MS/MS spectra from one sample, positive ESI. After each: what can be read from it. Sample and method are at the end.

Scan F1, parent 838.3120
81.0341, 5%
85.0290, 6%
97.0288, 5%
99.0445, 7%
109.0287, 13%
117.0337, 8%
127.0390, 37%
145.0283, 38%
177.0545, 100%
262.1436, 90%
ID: Best ion formula, uncertain: C39H52NO19+. CE 27.5.
Annotated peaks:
81.0341 C5H5O+
85.0290 C4H5O2+
97.0288 C5H5O2+
99.0445 C5H7O2+
109.0287 C6H5O2+
117.0337 C8H5O+
127.0390 C6H7O3+
145.0283 C9H5O2+
177.0545 C10H9O3+
262.1436 C15H20NO3+

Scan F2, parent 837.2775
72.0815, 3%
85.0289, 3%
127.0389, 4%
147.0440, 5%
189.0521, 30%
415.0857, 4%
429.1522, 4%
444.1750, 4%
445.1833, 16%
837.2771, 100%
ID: Best ion formula, uncertain: C37H50NaO20+. CE 27.5.
Annotated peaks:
85.0289 C4H5O2+
127.0389 C6H7O3+
147.0440 C9H7O2+
189.0521 C9H10NaO3+
415.0857 C15H20NaO12+
429.1522 C21H26NaO8+
444.1750 C22H29NaO8+•
445.1833 C22H30NaO8+
837.2771 C37H50NaO20+ (precursor)

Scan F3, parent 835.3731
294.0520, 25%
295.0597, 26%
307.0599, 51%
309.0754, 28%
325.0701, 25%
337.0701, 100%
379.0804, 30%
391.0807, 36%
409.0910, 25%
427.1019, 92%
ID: No confident formula. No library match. CE 27.5.

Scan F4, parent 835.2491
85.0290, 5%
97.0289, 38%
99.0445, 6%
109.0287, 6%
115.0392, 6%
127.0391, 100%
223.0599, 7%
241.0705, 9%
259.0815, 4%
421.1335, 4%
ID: Small ions: 127.0391 C6H7O3+, 115.0392 C5H7O3+, 109.0287 C6H5O2+, 99.0445 C5H7O2+, 97.0289 C5H5O2+. No confident formula. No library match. CE 27.5.

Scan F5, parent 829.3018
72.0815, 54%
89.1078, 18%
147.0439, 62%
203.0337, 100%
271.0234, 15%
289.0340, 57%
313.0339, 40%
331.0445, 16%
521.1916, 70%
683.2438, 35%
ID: Mass differences fit C6H10O4 to 683.2438. Small ions: 89.1078 C4H13N2+. No confident formula. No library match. CE 27.5.

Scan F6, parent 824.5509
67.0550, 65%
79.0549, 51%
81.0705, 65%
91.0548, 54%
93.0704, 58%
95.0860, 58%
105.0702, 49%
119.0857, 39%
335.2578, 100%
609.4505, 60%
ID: Small ions: 119.0857 C9H11+, 105.0702 C8H9+, 95.0860 C7H11+, 93.0704 C7H9+, 91.0548 C7H7+, 81.0705 C6H9+, 79.0549 C6H7+. Commonly read as 91.0548 (benzyl or tropylium), though other structures fit. No confident formula. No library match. CE 27.5.

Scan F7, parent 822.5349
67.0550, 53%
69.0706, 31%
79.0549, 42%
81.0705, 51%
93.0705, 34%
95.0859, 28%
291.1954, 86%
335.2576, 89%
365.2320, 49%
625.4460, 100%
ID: C45H76NO12+; most likely C45H72O12 as [M+NH4]+. No structure assigned. CE 27.5.
Annotated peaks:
67.0550 C5H7+
69.0706 C5H9+
79.0549 C6H7+
81.0705 C6H9+
93.0705 C7H9+
95.0859 C7H11+
291.1954 C18H27O3+
335.2576 C21H35O3+
365.2320 C21H33O5+
625.4460 C39H61O6+

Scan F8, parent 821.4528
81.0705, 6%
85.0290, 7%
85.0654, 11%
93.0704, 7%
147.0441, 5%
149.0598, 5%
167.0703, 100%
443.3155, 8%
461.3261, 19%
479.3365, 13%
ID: Small ions: 93.0704 C7H9+, 85.0654 C5H9O+, 85.0290 C4H5O2+, 81.0705 C6H9+. No confident formula. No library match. CE 27.5.

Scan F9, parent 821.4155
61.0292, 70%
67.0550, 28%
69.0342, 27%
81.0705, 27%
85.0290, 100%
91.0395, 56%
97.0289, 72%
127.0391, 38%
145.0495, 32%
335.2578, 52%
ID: Best ion formula, uncertain: C39H65O18+. CE 27.5.
Annotated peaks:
61.0292 C2H5O2+
67.0550 C5H7+
69.0342 C4H5O+
81.0705 C6H9+
85.0290 C4H5O2+
91.0395 C3H7O3+
97.0289 C5H5O2+
127.0391 C6H7O3+
145.0495 C6H9O4+
335.2578 C21H35O3+

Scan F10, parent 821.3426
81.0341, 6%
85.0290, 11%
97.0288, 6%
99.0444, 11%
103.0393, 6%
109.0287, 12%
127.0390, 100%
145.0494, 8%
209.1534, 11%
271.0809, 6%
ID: Best ion formula, uncertain: C37H57O20+. CE 27.5.
Annotated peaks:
81.0341 C5H5O+
85.0290 C4H5O2+
97.0288 C5H5O2+
99.0444 C5H7O2+
103.0393 C4H7O3+
109.0287 C6H5O2+
127.0390 C6H7O3+
145.0494 C6H9O4+
209.1534 C13H21O2+
271.0809 C12H15O7+

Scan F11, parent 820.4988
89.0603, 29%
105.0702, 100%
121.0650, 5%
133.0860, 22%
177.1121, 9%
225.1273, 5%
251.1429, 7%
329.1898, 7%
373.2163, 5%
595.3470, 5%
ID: Small ions: 133.0860 C6H13O3+, 121.0650 C8H9O+, 105.0702 C8H9+, 89.0603 C4H9O2+. Commonly read as 133.0860 (polyethylene glycol unit), 89.0603 (polyethylene glycol unit), though other structures fit. No confident formula. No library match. CE 27.5.

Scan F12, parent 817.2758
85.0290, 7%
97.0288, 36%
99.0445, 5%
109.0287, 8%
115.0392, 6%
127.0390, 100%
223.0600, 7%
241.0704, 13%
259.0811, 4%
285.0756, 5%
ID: Best ion formula, uncertain: C36H49O21+. CE 27.5.
Annotated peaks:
85.0290 C4H5O2+
97.0288 C5H5O2+
99.0445 C5H7O2+
109.0287 C6H5O2+
115.0392 C5H7O3+
127.0390 C6H7O3+
223.0600 C11H11O5+
241.0704 C11H13O6+
259.0811 C11H15O7+
285.0756 C16H13O5+

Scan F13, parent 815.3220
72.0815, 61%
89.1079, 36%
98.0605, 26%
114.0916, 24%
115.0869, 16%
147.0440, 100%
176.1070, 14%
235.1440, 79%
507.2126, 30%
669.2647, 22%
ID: Mass differences fit C6H10O4 to 669.2647. Small ions: 115.0869 C5H11N2O+, 114.0916 C6H12NO+, 98.0605 C5H8NO+, 89.1079 C4H13N2+. No confident formula. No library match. CE 27.5.

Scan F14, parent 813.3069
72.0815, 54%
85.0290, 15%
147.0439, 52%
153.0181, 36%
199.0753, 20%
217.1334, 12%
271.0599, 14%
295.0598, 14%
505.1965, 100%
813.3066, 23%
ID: Small ions: 85.0290 C4H5O2+. No confident formula. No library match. CE 27.5.

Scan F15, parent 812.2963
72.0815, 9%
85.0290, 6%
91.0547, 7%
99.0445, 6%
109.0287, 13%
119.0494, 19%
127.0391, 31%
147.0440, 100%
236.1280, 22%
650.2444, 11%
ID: Best ion formula, uncertain: C37H50NO19+. CE 27.5.
Annotated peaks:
72.0815 C4H10N+
85.0290 C4H5O2+
91.0547 C7H7+
99.0445 C5H7O2+
109.0287 C6H5O2+
119.0494 C8H7O+
127.0391 C6H7O3+
147.0440 C9H7O2+
236.1280 C13H18NO3+
650.2444 C31H40NO14+

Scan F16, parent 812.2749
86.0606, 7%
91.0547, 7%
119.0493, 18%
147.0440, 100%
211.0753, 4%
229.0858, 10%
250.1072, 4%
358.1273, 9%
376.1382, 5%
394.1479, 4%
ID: Best ion formula, uncertain: C40H46NO17+. CE 27.5.
Annotated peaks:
91.0547 C7H7+
119.0493 C8H7O+
147.0440 C9H7O2+
229.0858 C14H13O3+
250.1072 C13H16NO4+
376.1382 C19H22NO7+

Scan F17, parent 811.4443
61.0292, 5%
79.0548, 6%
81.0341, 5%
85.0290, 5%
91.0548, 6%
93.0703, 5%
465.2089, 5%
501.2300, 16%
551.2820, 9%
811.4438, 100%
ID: Best ion formula, uncertain: C40H68NaO15+. CE 27.5.
Annotated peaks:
61.0292 C2H5O2+
79.0548 C6H7+
81.0341 C5H5O+
85.0290 C4H5O2+
91.0548 C7H7+
93.0703 C7H9+
465.2089 C22H34NaO9+
501.2300 C22H38NaO11+
551.2820 C27H44NaO10+
811.4438 C40H68NaO15+ (precursor)

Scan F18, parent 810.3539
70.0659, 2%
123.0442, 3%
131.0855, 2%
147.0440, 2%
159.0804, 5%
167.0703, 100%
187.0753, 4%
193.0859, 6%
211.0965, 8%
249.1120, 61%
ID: Best ion formula, uncertain: C39H56NO17+. CE 27.5.
Annotated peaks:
159.0804 C11H11O+
167.0703 C9H11O3+
187.0753 C12H11O2+
193.0859 C11H13O3+
211.0965 C11H15O4+
249.1120 C14H17O4+

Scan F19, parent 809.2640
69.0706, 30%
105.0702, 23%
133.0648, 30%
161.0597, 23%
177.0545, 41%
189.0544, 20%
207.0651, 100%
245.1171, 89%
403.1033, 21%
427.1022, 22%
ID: Small ions: 105.0702 C8H9+. No confident formula. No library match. CE 27.5.

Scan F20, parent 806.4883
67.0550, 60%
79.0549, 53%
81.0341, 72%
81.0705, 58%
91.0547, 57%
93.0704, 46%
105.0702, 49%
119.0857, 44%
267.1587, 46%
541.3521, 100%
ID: Small ions: 119.0857 C9H11+, 105.0702 C8H9+, 93.0704 C7H9+, 91.0547 C7H7+, 81.0705 C6H9+, 81.0341 C5H5O+, 79.0549 C6H7+. Commonly read as 91.0547 (benzyl or tropylium), though other structures fit. No confident formula. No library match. CE 27.5.

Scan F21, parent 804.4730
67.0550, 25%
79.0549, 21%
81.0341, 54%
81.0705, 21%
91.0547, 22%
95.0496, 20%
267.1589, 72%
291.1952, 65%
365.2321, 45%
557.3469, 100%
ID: Small ions: 95.0496 C6H7O+, 91.0547 C7H7+, 81.0705 C6H9+, 81.0341 C5H5O+, 79.0549 C6H7+. Commonly read as 91.0547 (benzyl or tropylium), though other structures fit. No confident formula. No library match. CE 27.5.

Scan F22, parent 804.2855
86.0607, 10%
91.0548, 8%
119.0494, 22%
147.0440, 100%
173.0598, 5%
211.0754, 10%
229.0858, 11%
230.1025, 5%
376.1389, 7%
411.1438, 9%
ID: Small ions: 91.0548 C7H7+, 86.0607 C4H8NO+. No confident formula. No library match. CE 27.5.

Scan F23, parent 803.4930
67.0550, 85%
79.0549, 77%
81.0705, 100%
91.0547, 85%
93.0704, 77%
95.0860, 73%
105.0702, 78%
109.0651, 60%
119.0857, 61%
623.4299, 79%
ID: Mass differences fit C6H12O6 to 623.4299. Small ions: 119.0857 C9H11+, 109.0651 C7H9O+, 105.0702 C8H9+, 95.0860 C7H11+, 93.0704 C7H9+, 91.0547 C7H7+, 81.0705 C6H9+, 79.0549 C6H7+. Commonly read as 91.0547 (benzyl or tropylium), though other structures fit. No confident formula. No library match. CE 27.5.

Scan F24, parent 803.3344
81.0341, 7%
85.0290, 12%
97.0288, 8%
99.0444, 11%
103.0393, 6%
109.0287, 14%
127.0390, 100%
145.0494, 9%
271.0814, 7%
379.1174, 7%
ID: Best ion formula, uncertain: C37H55O19+. CE 27.5.
Annotated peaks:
81.0341 C5H5O+
85.0290 C4H5O2+
97.0288 C5H5O2+
99.0444 C5H7O2+
103.0393 C4H7O3+
109.0287 C6H5O2+
127.0390 C6H7O3+
145.0494 C6H9O4+
271.0814 C12H15O7+
379.1174 C22H19O6+

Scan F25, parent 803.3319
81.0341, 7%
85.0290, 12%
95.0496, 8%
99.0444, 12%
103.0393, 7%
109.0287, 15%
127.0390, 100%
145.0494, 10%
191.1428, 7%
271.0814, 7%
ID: Best ion formula, uncertain: C37H55O19+. CE 27.5.
Annotated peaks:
81.0341 C5H5O+
85.0290 C4H5O2+
95.0496 C6H7O+
99.0444 C5H7O2+
103.0393 C4H7O3+
109.0287 C6H5O2+
127.0390 C6H7O3+
145.0494 C6H9O4+
191.1428 C13H19O+
271.0814 C12H15O7+

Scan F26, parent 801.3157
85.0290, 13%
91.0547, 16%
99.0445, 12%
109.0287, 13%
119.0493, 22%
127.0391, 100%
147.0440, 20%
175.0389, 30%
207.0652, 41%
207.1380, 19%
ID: C37H53O19+; most likely C37H52O19 as [M+H]+. No structure assigned. CE 27.5.
Annotated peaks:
85.0290 C4H5O2+
91.0547 C7H7+
99.0445 C5H7O2+
109.0287 C6H5O2+
119.0493 C8H7O+
127.0391 C6H7O3+
147.0440 C9H7O2+
175.0389 C10H7O3+
207.0652 C11H11O4+
207.1380 C13H19O2+

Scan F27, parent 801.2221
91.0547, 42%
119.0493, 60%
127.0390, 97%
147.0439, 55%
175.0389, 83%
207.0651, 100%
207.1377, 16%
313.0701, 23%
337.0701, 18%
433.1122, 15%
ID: Best ion formula, uncertain: C38H41O19+. This spectrum alone may not be enough to confirm it. CE 27.5.
Annotated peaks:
91.0547 C7H7+
119.0493 C8H7O+
127.0390 C6H7O3+
147.0439 C9H7O2+
175.0389 C10H7O3+
207.0651 C11H11O4+
207.1377 C13H19O2+
313.0701 C17H13O6+
337.0701 C19H13O6+
433.1122 C21H21O10+
Structure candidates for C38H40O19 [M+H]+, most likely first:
6'''-O-Sinapoylsaponarin, COc1cc(C=CC(=O)OCC2OC(Oc3cc4oc(-c5ccc(O)cc5)cc(=O)c4c(O)c3C3OC(CO)C(O)C(O)C3O)C(O)C(O)C2O)cc(OC)c1O 0.06
2''-O-(6-sinapoylglucosyl)isovitexin, COc1cc(C=CC(=O)OCC2OC(OC3C(c4c(O)cc5oc(-c6ccc(O)cc6)cc(=O)c5c4O)OC(CO)C(O)C3O)C(O)C(O)C2O)cc(OC)c1O 0.04
other 0.90

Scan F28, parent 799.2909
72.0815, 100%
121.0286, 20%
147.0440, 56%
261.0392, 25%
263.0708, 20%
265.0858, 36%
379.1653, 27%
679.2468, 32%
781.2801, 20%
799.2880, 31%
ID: Mass differences fit H2O to 781.2801. No confident formula. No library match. CE 27.5.

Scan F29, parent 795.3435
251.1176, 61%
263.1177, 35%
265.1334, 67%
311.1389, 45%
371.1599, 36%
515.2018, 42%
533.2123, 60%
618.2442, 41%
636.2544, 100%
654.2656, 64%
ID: No confident formula. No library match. CE 27.5.

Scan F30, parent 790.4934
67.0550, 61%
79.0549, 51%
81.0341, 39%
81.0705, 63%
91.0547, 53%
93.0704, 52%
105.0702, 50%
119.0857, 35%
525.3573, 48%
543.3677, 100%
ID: Small ions: 119.0857 C9H11+, 105.0702 C8H9+, 93.0704 C7H9+, 91.0547 C7H7+, 81.0705 C6H9+, 81.0341 C5H5O+, 79.0549 C6H7+. Commonly read as 91.0547 (benzyl or tropylium), though other structures fit. No confident formula. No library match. CE 27.5.

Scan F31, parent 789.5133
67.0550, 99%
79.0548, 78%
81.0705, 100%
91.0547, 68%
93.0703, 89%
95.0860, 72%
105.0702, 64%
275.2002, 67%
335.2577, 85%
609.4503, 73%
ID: Mass differences fit C6H12O6 to 609.4503. Small ions: 105.0702 C8H9+, 95.0860 C7H11+, 93.0703 C7H9+, 91.0547 C7H7+, 81.0705 C6H9+, 79.0548 C6H7+. Commonly read as 91.0547 (benzyl or tropylium), though other structures fit. No confident formula. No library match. CE 27.5.

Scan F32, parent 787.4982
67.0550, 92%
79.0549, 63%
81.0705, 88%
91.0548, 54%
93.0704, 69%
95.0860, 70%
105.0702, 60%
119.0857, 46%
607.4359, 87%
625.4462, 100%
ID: Mass differences fit C6H10O5 to 625.4462, C6H12O6 to 607.4359. Small ions: 119.0857 C9H11+, 105.0702 C8H9+, 95.0860 C7H11+, 93.0704 C7H9+, 91.0548 C7H7+, 81.0705 C6H9+, 79.0549 C6H7+. Commonly read as 91.0548 (benzyl or tropylium), though other structures fit. No confident formula. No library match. CE 27.5.

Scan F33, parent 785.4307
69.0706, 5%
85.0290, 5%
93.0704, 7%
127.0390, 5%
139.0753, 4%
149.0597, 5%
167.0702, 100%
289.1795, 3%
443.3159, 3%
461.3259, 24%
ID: Best ion formula, uncertain: C40H65O15+. CE 27.5.
Annotated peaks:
69.0706 C5H9+
85.0290 C4H5O2+
93.0704 C7H9+
127.0390 C6H7O3+
139.0753 C8H11O2+
149.0597 C9H9O2+
167.0702 C9H11O3+
461.3259 C28H45O5+

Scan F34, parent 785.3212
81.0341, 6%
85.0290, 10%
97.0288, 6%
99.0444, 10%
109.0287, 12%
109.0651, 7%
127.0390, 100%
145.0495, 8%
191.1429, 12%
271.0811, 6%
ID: Best ion formula, uncertain: C37H53O18+. CE 27.5.
Annotated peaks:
81.0341 C5H5O+
85.0290 C4H5O2+
97.0288 C5H5O2+
99.0444 C5H7O2+
109.0287 C6H5O2+
109.0651 C7H9O+
127.0390 C6H7O3+
145.0495 C6H9O4+
191.1429 C13H19O+
271.0811 C12H15O7+

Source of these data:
Species named by the depositors: Ormosia hosiei
Mass spectrometer: Q Exactive
Study: Reference metabolome of Ormosia hosiei, several tissues, redundant spectra removed
